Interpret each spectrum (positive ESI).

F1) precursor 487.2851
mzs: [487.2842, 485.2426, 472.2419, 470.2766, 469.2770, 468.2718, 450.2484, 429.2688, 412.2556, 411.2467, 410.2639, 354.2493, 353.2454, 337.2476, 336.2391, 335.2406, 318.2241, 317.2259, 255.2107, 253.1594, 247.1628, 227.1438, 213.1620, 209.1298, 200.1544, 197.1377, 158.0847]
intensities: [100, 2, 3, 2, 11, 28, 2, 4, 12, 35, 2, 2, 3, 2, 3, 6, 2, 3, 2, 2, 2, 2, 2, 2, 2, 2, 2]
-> Mass differences fit C2H5NO2 to 412.2556. Tentative composition C26H41NNaO6+. What was isolated is the M+1 isotope of that ion. It comes off at 269 s.

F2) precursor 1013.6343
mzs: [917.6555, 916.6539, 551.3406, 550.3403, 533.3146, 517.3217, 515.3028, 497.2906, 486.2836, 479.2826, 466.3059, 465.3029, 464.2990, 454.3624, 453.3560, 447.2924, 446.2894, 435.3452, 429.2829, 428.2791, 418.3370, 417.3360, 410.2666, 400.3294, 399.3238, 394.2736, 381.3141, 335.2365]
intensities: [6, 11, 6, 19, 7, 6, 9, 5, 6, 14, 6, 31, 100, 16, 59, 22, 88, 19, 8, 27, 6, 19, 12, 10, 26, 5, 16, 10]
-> Tentative composition C54H90N2NaO14+. Another ion of the same compound would help confirm this. It comes off at 261 s.

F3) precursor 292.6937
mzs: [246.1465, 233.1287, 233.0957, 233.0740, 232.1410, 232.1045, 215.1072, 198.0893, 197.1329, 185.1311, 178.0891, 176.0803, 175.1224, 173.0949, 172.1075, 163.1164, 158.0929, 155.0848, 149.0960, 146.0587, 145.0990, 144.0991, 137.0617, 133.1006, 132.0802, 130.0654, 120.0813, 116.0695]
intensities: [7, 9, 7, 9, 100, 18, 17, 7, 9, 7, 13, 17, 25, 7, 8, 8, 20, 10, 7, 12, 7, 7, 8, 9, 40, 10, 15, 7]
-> Unknown. It comes off at 231 s.

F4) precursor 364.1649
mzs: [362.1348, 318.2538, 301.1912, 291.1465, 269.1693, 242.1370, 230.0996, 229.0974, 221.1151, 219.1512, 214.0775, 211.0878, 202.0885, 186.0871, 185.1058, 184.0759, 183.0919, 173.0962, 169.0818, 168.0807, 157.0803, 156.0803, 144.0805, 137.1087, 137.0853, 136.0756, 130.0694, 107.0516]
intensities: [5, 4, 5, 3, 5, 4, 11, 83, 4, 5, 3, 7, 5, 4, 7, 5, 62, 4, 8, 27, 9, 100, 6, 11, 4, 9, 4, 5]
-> Main product ions: 229.0974 C13H13N2O2+, 211.0878 C13H11N2O+, 183.0919 C12H11N2+, 168.0807 C12H10N+, 156.0803 C11H10N+, 136.0756 C8H10NO+. Ion C21H22N3O3+, likely [M+H]+ of C21H21N3O3; structure open. It comes off at 219 s.
Ranked candidates for C21H21N3O3 [M+H]+: O=C(Cc1ccccc1)NCC1NC(C(=O)O)Cc2c1[nH]c1ccccc21 (in silico): 0.22 | none of these: 0.78

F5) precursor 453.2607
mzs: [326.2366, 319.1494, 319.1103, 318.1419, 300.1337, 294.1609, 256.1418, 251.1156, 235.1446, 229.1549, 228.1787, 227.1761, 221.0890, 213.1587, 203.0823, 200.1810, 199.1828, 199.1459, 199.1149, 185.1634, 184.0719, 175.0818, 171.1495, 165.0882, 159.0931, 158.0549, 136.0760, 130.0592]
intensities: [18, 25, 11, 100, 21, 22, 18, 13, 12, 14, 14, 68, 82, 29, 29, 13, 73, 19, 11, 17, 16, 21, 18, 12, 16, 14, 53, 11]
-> Tentative composition C26H38NaO5+. Another ion of the same compound would help confirm this. It comes off at 234 s.

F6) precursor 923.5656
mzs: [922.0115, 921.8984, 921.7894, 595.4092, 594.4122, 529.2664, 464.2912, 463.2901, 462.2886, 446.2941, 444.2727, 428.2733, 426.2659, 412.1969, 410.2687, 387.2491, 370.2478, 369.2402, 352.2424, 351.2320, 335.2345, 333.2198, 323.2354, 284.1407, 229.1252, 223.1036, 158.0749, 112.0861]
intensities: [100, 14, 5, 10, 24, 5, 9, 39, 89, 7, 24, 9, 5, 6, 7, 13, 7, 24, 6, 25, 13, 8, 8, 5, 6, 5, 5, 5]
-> Tentative composition C52H79N2O12+. Another ion of the same compound would help confirm this. It comes off at 243 s.

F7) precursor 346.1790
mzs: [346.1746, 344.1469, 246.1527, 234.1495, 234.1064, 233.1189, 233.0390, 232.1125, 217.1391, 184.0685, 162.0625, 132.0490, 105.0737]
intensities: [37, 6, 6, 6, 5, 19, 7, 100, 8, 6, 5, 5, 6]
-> Tentative composition C23H24NO2+. It comes off at 272 s.

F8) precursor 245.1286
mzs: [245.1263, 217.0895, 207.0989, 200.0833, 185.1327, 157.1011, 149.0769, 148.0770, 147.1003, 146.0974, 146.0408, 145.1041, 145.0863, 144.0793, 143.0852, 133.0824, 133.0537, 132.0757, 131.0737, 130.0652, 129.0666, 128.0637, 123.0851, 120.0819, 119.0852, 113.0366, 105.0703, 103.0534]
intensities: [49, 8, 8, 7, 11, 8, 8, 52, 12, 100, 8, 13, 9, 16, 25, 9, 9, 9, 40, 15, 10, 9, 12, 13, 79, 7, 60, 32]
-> Ion C14H17N2O2+, likely [M+H]+ of C14H16N2O2; structure open. It comes off at 279 s.

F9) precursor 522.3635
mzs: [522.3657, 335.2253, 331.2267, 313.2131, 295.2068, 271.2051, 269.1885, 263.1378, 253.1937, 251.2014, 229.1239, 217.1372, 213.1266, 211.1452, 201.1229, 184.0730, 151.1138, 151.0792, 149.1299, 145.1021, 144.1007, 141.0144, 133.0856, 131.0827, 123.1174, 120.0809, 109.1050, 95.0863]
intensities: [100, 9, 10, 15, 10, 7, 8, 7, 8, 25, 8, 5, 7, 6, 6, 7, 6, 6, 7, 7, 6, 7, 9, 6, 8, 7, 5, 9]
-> Small ions: 123.1174 C9H15+, 120.0809 C8H10N+, 95.0863 C7H11+. Possible markers: 120.0809 (phenylalanine immonium). It comes off at 230 s.

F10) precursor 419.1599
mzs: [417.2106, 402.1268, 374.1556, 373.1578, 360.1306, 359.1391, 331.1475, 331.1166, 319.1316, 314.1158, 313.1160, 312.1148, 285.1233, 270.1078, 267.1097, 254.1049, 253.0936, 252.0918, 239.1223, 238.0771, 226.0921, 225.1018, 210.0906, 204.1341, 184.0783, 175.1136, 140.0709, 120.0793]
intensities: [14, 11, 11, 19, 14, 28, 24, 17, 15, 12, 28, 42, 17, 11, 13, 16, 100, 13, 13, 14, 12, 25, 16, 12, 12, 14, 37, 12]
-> Mass differences fit CH2O2 to 373.1578, C2H4O2 to 359.1391. Assigned ions: 313.1160 C17H17N2O4+, 140.0709 C7H10NO2+. Tentative composition C24H23N2O5+. It comes off at 235 s.
Ranked candidates for C24H22N2O5 [M+H]+: CCOc1cccc(Oc2ccc3nc(COc4cccc(C(=O)O)c4)n(C)c3c2)c1: 0.15 | none of these: 0.85

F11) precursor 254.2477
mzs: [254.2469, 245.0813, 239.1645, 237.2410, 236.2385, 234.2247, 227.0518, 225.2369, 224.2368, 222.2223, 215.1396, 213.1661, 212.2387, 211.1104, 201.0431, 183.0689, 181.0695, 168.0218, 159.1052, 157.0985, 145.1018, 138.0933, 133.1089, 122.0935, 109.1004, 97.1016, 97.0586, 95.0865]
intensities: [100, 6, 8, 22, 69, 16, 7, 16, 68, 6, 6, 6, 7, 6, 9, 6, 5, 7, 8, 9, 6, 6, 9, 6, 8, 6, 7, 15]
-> Mass differences fit H2O to 236.2385, CH2O to 224.2368, C2H2O to 212.2387. Peaks explained: 236.2385 C16H30N+, 224.2368 C15H30N+, 109.1004 C8H13+, 95.0865 C7H11+. Tentative composition C16H32NO+. It comes off at 297 s.

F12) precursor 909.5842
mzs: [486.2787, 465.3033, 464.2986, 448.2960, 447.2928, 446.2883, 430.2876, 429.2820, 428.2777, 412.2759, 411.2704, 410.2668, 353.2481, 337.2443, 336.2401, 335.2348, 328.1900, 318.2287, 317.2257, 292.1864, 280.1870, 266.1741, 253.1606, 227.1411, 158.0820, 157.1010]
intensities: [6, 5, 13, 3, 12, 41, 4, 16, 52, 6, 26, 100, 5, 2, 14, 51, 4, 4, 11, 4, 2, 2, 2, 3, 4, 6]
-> Tentative composition C52H81N2O11+. Another ion of the same compound would help confirm this. It comes off at 269 s.

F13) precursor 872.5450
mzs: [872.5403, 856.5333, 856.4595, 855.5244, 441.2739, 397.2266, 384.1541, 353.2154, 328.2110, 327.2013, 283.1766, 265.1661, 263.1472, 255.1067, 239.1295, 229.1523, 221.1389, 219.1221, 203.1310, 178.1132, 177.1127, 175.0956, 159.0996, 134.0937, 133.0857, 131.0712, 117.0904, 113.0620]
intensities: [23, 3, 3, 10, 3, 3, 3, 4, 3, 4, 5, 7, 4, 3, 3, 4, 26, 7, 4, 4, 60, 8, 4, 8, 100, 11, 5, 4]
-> Ion C38H82NO20+, likely [M+NH4]+ of C38H78O20; structure open. Class: Organooxygen compounds. It comes off at 217 s.
Ranked candidates for C38H78O20 [M+NH4]+: OCCOCCOCCOCCOCCOCCOCCOCCOCCOCCOCCOCCOCCOCCOCCOCCOCCOCCOCCO: 0.47 | none of these: 0.53

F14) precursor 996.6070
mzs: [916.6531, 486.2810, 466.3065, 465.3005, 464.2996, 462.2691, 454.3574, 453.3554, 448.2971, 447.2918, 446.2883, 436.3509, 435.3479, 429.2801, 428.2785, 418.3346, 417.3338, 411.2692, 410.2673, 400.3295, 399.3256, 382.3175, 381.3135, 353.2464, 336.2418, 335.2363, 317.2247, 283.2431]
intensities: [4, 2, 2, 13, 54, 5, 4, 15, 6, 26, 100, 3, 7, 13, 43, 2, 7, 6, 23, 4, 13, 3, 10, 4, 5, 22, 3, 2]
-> Tentative composition C54H87NNaO14+. Another ion of the same compound would help confirm this. It comes off at 261 s.

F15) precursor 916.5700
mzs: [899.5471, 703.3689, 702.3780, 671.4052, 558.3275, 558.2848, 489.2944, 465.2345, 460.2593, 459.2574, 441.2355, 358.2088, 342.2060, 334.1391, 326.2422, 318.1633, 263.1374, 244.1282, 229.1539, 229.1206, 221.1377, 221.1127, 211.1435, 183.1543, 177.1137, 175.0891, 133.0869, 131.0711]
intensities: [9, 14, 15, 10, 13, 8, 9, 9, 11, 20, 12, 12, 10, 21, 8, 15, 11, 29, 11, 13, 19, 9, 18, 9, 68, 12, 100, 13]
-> Peaks explained: 459.2574 C23H39O9+, 133.0869 C6H13O3+. Tentative composition C40H86NO21+. It comes off at 221 s.

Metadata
Source given for the study: animalia
Acquired on: maXis
Preparation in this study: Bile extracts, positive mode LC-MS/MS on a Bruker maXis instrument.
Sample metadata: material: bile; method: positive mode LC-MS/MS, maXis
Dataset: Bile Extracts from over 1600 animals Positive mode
